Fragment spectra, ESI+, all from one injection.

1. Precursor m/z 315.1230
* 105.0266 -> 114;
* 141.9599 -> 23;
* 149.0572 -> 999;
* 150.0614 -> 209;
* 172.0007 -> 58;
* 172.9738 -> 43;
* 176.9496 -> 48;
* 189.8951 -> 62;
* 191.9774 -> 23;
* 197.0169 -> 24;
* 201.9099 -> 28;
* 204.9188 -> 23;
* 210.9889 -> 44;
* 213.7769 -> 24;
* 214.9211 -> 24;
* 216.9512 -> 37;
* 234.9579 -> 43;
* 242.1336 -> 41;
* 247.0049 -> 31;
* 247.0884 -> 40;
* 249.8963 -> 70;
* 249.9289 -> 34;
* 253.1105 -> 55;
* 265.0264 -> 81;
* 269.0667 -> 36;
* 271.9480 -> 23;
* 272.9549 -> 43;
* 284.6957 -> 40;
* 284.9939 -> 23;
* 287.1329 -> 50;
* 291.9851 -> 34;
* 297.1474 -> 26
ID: Ion formula probably C18H19O5+. This scan alone may not settle the call. Some main peaks are unassigned, so the spectrum may be mixed. Eluted at 0.2 min.

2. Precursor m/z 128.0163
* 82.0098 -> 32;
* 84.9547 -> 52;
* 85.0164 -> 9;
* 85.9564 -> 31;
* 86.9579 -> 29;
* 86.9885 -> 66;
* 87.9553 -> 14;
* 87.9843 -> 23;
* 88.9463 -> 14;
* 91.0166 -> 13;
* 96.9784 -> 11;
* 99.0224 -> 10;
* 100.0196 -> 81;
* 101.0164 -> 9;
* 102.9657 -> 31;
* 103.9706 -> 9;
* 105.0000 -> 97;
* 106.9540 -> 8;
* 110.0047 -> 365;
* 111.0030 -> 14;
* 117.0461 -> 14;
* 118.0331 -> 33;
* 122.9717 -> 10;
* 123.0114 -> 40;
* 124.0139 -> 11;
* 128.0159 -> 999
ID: Tentatively Pyrithione, On1ccccc1=S (C5H5NOS, [M+H]+). This scan alone may not settle the call. Eluted at 0.2 min.
Ranked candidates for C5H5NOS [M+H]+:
Pyrithione, On1ccccc1=S (62%)
none of these (38%)

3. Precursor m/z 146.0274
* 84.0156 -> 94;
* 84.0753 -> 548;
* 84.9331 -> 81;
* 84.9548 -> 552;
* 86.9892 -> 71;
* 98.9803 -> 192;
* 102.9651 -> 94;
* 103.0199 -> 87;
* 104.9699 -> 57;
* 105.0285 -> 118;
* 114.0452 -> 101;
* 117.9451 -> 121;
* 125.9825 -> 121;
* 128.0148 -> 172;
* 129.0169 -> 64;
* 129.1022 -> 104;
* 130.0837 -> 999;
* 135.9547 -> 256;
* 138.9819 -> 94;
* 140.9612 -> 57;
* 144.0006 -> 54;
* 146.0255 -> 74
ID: Ion formula probably C5H8NO2S+. This ion alone may not settle the call. Some main peaks are unassigned, so the spectrum may be mixed. Eluted at 0.2 min.

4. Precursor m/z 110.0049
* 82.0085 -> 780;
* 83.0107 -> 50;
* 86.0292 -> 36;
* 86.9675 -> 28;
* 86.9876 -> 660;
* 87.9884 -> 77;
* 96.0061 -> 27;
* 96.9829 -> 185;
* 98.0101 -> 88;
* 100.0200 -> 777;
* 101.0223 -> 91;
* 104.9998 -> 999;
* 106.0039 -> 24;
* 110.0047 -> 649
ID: Ion formula probably C5H4NS+. This ion alone may not settle the call. Some main peaks are unassigned, so the spectrum may be mixed. Eluted at 0.2 min.

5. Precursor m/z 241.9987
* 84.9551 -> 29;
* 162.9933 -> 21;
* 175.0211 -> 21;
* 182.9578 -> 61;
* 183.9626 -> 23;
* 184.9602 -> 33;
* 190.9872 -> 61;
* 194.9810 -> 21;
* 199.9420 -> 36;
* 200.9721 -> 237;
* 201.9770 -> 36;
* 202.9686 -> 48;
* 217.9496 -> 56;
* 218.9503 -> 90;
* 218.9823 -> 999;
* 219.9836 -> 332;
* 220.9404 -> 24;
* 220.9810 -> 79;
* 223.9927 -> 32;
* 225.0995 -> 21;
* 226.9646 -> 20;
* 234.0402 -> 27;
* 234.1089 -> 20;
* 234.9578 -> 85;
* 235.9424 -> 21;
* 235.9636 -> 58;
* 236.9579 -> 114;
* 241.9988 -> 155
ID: Reads as inorganic or metal-containing ion. Eluted at 0.2 min.

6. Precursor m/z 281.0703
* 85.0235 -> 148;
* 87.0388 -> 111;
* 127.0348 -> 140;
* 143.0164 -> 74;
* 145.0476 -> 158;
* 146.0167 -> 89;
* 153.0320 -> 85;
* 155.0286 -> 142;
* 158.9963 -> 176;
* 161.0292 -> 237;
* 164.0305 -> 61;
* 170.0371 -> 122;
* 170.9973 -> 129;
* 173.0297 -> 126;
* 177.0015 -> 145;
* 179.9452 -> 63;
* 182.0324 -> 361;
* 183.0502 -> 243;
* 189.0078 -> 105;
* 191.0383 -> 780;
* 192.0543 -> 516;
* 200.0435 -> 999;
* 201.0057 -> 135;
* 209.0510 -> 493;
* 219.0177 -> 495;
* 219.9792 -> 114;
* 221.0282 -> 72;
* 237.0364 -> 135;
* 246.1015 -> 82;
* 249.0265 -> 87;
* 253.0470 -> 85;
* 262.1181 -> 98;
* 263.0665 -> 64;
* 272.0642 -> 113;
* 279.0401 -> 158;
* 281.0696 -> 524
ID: Probably not a sample metabolite as such: calcium adduct ion, CaC12H17O5+. Eluted at 0.3 min.

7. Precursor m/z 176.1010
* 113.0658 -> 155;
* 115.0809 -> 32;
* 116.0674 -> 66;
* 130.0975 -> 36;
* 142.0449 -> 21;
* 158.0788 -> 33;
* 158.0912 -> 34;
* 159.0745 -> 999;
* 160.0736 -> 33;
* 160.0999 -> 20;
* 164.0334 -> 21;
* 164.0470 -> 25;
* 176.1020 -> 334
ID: Tentatively Citrulline, NC(=O)NCCCC(N)C(=O)O (C6H13N3O3, [M+H]+). This scan alone may not settle the call. Eluted at 0.3 min.
Ranked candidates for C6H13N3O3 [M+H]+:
Citrulline, NC(=O)NCCCC(N)C(=O)O (68%)
none of these (32%)

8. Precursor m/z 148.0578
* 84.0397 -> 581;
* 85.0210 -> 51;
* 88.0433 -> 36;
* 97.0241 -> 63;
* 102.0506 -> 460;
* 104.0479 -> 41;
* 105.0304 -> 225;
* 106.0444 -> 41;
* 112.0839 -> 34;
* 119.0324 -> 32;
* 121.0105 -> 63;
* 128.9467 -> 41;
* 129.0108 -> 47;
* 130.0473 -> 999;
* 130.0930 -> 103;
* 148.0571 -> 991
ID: Composition C3H11NNaO4+; not identified further. This ion alone may not settle the call. Eluted at 0.3 min.

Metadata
Species: Homo sapiens
Acquired on: maXis
Sample metadata: clinical group: healthy; material: skin
Dataset: DrugMetabolism
Keywords: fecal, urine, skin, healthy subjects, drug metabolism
